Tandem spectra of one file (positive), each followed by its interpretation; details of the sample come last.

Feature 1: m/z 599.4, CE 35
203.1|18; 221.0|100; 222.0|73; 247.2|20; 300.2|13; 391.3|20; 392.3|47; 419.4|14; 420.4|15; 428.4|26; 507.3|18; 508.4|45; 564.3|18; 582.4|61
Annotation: Best ion formula, uncertain: C40H55O4+. This spectrum alone may not be enough to confirm it. It comes off at 4721 s.

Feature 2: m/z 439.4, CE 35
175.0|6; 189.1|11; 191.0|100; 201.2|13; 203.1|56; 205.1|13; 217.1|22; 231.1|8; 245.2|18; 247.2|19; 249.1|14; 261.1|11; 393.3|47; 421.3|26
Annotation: Best ion formula, uncertain: C30H47O2+. This spectrum alone may not be enough to confirm it. It comes off at 4770 s.

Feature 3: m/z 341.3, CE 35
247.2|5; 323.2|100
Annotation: Best ion formula, uncertain: C23H33O2+. This spectrum alone may not be enough to confirm it. It comes off at 4735 s.

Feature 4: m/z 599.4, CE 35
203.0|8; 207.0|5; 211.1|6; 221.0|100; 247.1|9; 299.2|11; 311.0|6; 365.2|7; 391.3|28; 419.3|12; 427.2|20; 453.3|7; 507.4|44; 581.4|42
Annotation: Best ion formula, uncertain: C40H55O4+. This spectrum alone may not be enough to confirm it. It comes off at 4720 s.

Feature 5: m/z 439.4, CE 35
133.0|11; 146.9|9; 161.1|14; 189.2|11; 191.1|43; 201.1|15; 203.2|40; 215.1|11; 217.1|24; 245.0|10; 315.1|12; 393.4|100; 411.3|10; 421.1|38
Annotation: Best ion formula, uncertain: C30H47O2+. This spectrum alone may not be enough to confirm it. It comes off at 4803 s.

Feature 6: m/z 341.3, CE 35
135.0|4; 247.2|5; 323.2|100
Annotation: Best ion formula, uncertain: C23H33O2+. This spectrum alone may not be enough to confirm it. It comes off at 4808 s.

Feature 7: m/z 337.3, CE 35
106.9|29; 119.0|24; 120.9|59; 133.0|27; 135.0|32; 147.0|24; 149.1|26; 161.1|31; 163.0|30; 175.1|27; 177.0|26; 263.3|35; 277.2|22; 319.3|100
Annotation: Best ion formula, uncertain: C21H37O3+. This spectrum alone may not be enough to confirm it. It comes off at 4803 s.

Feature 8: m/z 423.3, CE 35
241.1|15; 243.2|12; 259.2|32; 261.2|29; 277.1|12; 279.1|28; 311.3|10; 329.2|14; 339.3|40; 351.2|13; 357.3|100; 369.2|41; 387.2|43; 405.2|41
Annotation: Best ion formula, uncertain: C24H39O6+. This spectrum alone may not be enough to confirm it. It comes off at 4685 s.

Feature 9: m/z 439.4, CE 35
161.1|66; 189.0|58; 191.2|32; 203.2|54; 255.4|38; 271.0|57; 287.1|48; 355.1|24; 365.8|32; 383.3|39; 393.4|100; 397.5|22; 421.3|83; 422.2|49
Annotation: Best ion formula, uncertain: C30H47O2+. This spectrum alone may not be enough to confirm it. It comes off at 4800 s.

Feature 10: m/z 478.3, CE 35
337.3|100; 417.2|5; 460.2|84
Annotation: Best ion formula, uncertain: C23H45NO7P+. This spectrum alone may not be enough to confirm it. It comes off at 4774 s.

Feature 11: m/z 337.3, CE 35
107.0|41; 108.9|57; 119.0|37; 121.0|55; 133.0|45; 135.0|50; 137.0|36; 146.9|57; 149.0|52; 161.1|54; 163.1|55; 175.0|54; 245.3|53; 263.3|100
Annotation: Best ion formula, uncertain: C21H37O3+. This spectrum alone may not be enough to confirm it. It comes off at 4708 s.

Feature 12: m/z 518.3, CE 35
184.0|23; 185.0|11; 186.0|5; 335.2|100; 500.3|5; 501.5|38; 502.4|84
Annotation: Best ion formula, uncertain: C26H49NO7P+. This spectrum alone may not be enough to confirm it. It comes off at 4681 s.

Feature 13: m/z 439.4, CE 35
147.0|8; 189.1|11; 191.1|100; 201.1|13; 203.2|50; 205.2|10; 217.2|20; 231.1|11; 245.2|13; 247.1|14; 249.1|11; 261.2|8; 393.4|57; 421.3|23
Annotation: Best ion formula, uncertain: C30H47O2+. This spectrum alone may not be enough to confirm it. It comes off at 4780 s.

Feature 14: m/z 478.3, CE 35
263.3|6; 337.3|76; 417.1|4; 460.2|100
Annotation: Best ion formula, uncertain: C23H45NO7P+. This spectrum alone may not be enough to confirm it. It comes off at 4779 s.

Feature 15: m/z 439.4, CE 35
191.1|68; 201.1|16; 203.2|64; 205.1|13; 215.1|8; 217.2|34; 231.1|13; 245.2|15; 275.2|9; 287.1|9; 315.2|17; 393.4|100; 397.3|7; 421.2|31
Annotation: Best ion formula, uncertain: C30H47O2+. This spectrum alone may not be enough to confirm it. It comes off at 4807 s.

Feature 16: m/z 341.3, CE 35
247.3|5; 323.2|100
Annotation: Best ion formula, uncertain: C23H33O2+. This spectrum alone may not be enough to confirm it. It comes off at 4775 s.

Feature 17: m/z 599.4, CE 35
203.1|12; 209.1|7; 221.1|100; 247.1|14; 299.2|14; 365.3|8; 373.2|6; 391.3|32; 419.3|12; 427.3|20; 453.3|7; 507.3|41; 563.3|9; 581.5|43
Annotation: Best ion formula, uncertain: C40H55O4+. This spectrum alone may not be enough to confirm it. It comes off at 4717 s.

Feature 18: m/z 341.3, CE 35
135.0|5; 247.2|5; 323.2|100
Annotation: Best ion formula, uncertain: C23H33O2+. This spectrum alone may not be enough to confirm it. It comes off at 4804 s.

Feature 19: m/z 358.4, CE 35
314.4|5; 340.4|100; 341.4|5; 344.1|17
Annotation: Best ion formula, uncertain: C22H48NO2+. This spectrum alone may not be enough to confirm it. It comes off at 4774 s.

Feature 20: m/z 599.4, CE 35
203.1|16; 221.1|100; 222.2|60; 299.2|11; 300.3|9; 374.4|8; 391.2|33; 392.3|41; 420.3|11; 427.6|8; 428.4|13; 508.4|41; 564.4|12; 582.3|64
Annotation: Best ion formula, uncertain: C40H55O4+. This spectrum alone may not be enough to confirm it. It comes off at 4717 s.

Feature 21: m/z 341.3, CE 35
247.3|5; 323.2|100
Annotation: Best ion formula, uncertain: C23H33O2+. This spectrum alone may not be enough to confirm it. It comes off at 4743 s.

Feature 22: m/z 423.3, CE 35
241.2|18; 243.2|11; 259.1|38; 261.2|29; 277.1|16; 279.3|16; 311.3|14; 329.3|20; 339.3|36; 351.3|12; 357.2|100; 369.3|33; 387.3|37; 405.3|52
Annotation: Best ion formula, uncertain: C24H39O6+. This spectrum alone may not be enough to confirm it. It comes off at 4681 s.

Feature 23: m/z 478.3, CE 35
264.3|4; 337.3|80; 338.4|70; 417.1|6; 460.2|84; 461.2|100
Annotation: Best ion formula, uncertain: C23H45NO7P+. This spectrum alone may not be enough to confirm it. It comes off at 4779 s.

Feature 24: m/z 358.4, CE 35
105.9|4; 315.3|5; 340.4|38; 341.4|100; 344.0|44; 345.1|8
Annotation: Best ion formula, uncertain: C22H48NO2+. This spectrum alone may not be enough to confirm it. It comes off at 4780 s.

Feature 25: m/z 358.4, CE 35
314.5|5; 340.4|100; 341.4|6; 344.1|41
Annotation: Best ion formula, uncertain: C22H48NO2+. This spectrum alone may not be enough to confirm it. It comes off at 4770 s.

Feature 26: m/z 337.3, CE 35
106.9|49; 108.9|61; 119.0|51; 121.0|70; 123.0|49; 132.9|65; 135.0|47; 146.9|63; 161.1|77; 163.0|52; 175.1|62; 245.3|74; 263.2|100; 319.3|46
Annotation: Best ion formula, uncertain: C21H37O3+. This spectrum alone may not be enough to confirm it. It comes off at 4704 s.

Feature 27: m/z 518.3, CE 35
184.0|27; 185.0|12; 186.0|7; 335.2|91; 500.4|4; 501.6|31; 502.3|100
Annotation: Best ion formula, uncertain: C26H49NO7P+. This spectrum alone may not be enough to confirm it. It comes off at 4676 s.

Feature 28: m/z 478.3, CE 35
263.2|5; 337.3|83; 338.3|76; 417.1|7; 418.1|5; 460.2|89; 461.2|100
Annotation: Best ion formula, uncertain: C23H45NO7P+. This spectrum alone may not be enough to confirm it. It comes off at 4787 s.

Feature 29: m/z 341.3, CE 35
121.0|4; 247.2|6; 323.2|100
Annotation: Best ion formula, uncertain: C23H33O2+. This spectrum alone may not be enough to confirm it. It comes off at 4765 s.

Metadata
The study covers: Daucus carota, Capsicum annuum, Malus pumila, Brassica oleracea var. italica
Mass spectrometer: LTQ-FT (Thermo Fisher Scientific)
Sample: tissue: shoot; isolate: KDRI2022_SE62_KP013; organism: Spinacia oleracea
Data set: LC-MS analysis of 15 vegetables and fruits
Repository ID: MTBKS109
